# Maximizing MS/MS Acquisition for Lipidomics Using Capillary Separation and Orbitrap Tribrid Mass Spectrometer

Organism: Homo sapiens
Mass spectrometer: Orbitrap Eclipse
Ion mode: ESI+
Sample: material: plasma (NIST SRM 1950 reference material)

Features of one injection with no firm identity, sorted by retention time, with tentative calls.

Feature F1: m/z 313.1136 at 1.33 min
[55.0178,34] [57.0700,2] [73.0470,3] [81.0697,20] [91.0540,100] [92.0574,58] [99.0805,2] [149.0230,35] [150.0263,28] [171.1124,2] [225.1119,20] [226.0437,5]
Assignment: Small ions: 91.0540 C7H7+, 81.0697 C6H9+, 55.0178 C3H3O+. Often a marker: 91.0540 (benzyl or tropylium); isomers are possible. No formula scored well. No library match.

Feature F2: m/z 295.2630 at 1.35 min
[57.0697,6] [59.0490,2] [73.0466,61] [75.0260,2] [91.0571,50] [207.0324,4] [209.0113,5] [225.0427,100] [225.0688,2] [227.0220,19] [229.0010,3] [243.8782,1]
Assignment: Reads as siloxane background ion. Confidence 0.95.

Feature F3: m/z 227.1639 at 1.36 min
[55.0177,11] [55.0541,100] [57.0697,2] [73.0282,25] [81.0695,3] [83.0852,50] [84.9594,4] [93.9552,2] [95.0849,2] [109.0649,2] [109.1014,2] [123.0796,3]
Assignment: Ion C13H23O3+, likely [M+H]+ of C13H22O3; structure open. Confidence 0.89.
Fragment ions: 55.0177 C3H3O+ | 55.0541 C4H7+ | 73.0282 C3H5O2+ | 83.0852 C6H11+

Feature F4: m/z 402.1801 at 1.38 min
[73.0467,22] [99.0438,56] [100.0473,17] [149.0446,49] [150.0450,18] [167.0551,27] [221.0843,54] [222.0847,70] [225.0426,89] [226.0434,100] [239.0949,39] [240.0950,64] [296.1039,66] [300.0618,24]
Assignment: Small ions: 99.0438 C5H7O2+. No formula scored well. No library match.

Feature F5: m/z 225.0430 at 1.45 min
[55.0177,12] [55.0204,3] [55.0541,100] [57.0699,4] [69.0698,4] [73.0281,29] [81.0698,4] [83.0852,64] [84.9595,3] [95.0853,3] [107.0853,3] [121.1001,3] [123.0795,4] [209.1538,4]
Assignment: Tentative formulas, best first: C7H13O6S+ (score 0.74, explains 75%). If right, neutral C7H12O6S, [M+H]+. Under C7H13O6S+: peaks explained: 83.0852 C6H11+, 73.0281 C3H5O2+, 57.0699 C4H9+, 55.0541 C4H7+, 55.0177 C3H3O+. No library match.

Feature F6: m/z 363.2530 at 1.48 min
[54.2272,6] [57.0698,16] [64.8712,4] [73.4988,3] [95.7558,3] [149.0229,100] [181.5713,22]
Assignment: Ion formula C22H35O4+; adduct and structure open. Confidence 0.99.
Ranked candidates for C22H34O4 [M+H]+: Diisoheptyl phthalate, CC(C)CCCCOC(=O)c1ccccc1C(=O)OCCCCC(C)C 12% | Diheptyl phthalate, CCCCCCCOC(=O)c1ccccc1C(=O)OCCCCCCC 11% | other 77%
Fragment ions: 57.0698 C4H9+ | 149.0229 C8H5O3+

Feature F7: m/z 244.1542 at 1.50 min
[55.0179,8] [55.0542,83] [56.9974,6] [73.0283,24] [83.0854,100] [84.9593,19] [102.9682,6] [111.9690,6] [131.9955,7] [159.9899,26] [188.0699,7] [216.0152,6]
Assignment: [M+NH4]+ of C12H18O4; a weak lead is 1,6-Bis(acryloyloxy)hexane, C=CC(=O)OCCCCCCOC(=O)C=C or something close to it. Confidence 0.67.
Ranked candidates for C12H18O4 [M+NH4]+: 1,6-Bis(acryloyloxy)hexane, C=CC(=O)OCCCCCCOC(=O)C=C 34% | (3-methyl-5-prop-2-enoyloxypentyl) prop-2-enoate, C=CC(=O)OCCC(C)CCOC(=O)C=C 4% | 5-prop-2-enoyloxyhexyl prop-2-enoate, C=CC(=O)OCCCCC(C)OC(=O)C=C 4% | other 58%
Fragment ions: 55.0179 C3H3O+ | 55.0542 C4H7+ | 56.9974 C2HO2+ | 73.0283 C3H5O2+ | 83.0854 C6H11+

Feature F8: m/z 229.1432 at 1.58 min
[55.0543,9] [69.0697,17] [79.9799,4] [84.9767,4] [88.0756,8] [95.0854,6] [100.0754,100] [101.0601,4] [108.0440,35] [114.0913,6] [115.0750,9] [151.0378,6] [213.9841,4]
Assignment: Ion formula probably C12H21O4+. This ion alone may not settle the call. Much of the strong signal is not assigned to this ion.

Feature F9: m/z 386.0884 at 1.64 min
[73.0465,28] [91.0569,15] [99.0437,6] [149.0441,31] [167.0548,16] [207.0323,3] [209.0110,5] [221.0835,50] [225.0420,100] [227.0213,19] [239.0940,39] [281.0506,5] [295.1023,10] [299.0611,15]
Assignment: Small ions: 149.0441 C5H9O5+, 99.0437 C5H7O2+. No formula scored well. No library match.

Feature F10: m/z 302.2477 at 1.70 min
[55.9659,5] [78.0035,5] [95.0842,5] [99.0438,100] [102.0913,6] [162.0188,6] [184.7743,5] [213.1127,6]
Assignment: Small ions: 102.0913 C5H12NO+, 99.0438 C5H7O2+. No formula scored well. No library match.

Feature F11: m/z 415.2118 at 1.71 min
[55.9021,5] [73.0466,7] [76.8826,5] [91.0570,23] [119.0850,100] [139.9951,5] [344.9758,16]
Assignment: Ion formula probably C24H31O6+. Confidence 0.82.
Ranked candidates: Schizandrin, COc1cc2c(c(OC)c1OC)-c1c(cc(OC)c(OC)c1OC)CC(C)(O)C(C)C2 as [M+H-H2O]+ 30% | Dimethyldibenzylidene sorbitol, Cc1ccc(C2OC3COC(c4ccc(C)c(C)c4)OC3C(C(O)CO)O2)cc1C as [M+H]+ 8% | CCc1ccc(C2OC3COC(c4ccc(CC)cc4)OC3C(C(O)CO)O2)cc1 as [M+H]+ 5% | other 57%
Fragment ions: 119.0850 C9H11+

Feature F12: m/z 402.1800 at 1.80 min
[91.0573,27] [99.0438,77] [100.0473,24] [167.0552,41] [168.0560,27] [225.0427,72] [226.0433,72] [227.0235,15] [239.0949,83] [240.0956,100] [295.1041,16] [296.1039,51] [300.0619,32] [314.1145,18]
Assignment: Small ions: 99.0438 C5H7O2+. No formula scored well. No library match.

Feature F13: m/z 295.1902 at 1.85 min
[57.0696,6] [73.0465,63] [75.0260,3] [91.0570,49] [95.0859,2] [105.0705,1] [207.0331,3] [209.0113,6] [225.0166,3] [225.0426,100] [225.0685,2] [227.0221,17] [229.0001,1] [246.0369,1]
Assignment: Reads as siloxane background ion. Confidence 0.95.

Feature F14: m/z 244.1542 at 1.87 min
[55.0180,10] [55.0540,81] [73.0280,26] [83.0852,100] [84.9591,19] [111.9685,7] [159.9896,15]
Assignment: [M+NH4]+ of C12H18O4; a weak lead is 1,6-Bis(acryloyloxy)hexane, C=CC(=O)OCCCCCCOC(=O)C=C or something close to it. Confidence 0.68.
Ranked candidates for C12H18O4 [M+NH4]+: 1,6-Bis(acryloyloxy)hexane, C=CC(=O)OCCCCCCOC(=O)C=C 34% | (3-methyl-5-prop-2-enoyloxypentyl) prop-2-enoate, C=CC(=O)OCCC(C)CCOC(=O)C=C 4% | 5-prop-2-enoyloxyhexyl prop-2-enoate, C=CC(=O)OCCCCC(C)OC(=O)C=C 4% | other 58%
Fragment ions: 55.0180 C3H3O+ | 55.0540 C4H7+ | 73.0280 C3H5O2+ | 83.0852 C6H11+

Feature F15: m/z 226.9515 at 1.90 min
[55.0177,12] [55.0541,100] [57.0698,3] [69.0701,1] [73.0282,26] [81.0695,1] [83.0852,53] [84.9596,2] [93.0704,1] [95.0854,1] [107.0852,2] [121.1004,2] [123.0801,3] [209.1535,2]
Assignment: No formula scored well. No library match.

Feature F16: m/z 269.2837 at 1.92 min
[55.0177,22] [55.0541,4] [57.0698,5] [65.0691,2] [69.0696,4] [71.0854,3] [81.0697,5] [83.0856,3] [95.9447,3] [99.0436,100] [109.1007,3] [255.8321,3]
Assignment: Ion formula probably C18H37O+. Much of the strong signal is not assigned to this ion.

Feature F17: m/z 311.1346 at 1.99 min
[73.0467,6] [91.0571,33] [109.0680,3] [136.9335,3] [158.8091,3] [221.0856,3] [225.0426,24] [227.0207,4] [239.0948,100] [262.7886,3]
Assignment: Reads as siloxane background ion. A better scan would help confirm this. Confidence 0.93.

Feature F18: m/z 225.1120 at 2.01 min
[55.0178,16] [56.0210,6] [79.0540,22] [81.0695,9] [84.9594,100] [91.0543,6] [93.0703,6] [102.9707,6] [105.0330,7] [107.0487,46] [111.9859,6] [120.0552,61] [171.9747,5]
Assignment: Ion formula C12H17O4+; adduct and structure open. A better scan would help confirm this. Much of the strong signal is not assigned to this ion.

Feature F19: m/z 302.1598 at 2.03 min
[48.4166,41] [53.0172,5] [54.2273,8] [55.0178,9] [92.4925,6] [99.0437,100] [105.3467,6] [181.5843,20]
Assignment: Ion formula probably C14H24NO6+. Confidence 0.89.
Fragment ions: 55.0178 C3H3O+ | 99.0437 C5H7O2+

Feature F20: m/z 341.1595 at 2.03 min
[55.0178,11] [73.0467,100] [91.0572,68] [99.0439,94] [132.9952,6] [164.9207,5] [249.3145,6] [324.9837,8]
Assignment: Ion formula probably C17H25O7+. This ion alone may not settle the call. Much of the strong signal is not assigned to this ion.

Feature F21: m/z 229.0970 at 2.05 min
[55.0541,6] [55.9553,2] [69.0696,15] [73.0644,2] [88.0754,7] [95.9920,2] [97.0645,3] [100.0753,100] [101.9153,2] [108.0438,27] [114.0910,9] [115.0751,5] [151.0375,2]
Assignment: Ion formula probably C13H13N2O2+. A better scan would help confirm this.

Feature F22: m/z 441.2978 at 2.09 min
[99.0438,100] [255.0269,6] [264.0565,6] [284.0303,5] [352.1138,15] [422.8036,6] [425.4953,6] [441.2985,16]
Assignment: Tentatively Maxacalcitol, C=C1C(=CC=C2CCCC3(C)C2CCC3C(C)OCCC(C)(C)O)CC(O)CC1O (C26H42O4, [M+Na]+). Confidence 0.64.
Ranked candidates for C26H42O4 [M+Na]+: Maxacalcitol, C=C1C(=CC=C2CCCC3(C)C2CCC3C(C)OCCC(C)(C)O)CC(O)CC1O 64% | other 36%
Fragment ions: 99.0438 C5H7O2+ | 441.2985 C26H42NaO4+ (precursor)

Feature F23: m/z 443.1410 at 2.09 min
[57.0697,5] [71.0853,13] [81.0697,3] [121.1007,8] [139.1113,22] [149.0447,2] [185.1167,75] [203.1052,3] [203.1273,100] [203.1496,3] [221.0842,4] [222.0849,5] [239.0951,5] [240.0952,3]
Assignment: Small ions: 139.1113 C9H15O+, 121.1007 C9H13+, 71.0853 C5H11+. No formula scored well. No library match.

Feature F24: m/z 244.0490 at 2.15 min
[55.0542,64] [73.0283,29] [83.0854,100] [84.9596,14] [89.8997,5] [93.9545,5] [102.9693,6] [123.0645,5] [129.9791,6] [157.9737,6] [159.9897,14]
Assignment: Small ions: 83.0854 C6H11+, 73.0283 C3H5O2+, 55.0542 C4H7+. No formula scored well. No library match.

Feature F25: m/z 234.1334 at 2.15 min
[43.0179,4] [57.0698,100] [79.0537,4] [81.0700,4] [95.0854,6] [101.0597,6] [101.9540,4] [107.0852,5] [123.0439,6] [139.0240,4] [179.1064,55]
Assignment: Small ions: 101.0597 C5H9O2+, 95.0854 C7H11+, 57.0698 C4H9+. No formula scored well. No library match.

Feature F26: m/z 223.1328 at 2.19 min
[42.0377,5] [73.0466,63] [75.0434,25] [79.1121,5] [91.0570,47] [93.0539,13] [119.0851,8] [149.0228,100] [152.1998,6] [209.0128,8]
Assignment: Small ions: 119.0851 C9H11+, 93.0539 C3H9O3+, 75.0434 C3H7O2+. No formula scored well. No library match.

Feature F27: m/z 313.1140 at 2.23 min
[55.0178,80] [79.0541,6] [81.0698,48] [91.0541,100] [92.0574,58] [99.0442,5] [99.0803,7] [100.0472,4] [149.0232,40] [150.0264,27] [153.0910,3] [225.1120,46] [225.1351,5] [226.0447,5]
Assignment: Tentative formulas, best first: C12H17N4O6+ (score 0.66, explains 84%). If right, neutral C12H16N4O6, [M+H]+. Under C12H17N4O6+: fragment formulas: 226.0447 C8H8N3O5+, 149.0232 C8H5O3+, 99.0803 C6H11O+, 99.0442 C5H7O2+, 91.0541 C7H7+, 81.0698 C6H9+, 79.0541 C6H7+, 55.0178 C3H3O+. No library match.

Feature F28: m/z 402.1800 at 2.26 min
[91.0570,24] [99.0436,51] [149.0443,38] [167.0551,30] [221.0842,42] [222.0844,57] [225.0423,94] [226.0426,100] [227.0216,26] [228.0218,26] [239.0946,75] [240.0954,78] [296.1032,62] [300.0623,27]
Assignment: Small ions: 149.0443 C5H9O5+, 99.0436 C5H7O2+. No formula scored well. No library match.

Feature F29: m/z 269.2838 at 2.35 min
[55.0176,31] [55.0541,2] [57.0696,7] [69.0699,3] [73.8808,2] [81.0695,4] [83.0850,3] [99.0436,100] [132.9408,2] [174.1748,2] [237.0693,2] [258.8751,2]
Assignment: Ion formula probably C18H37O+. Much of the strong signal is not assigned to this ion.
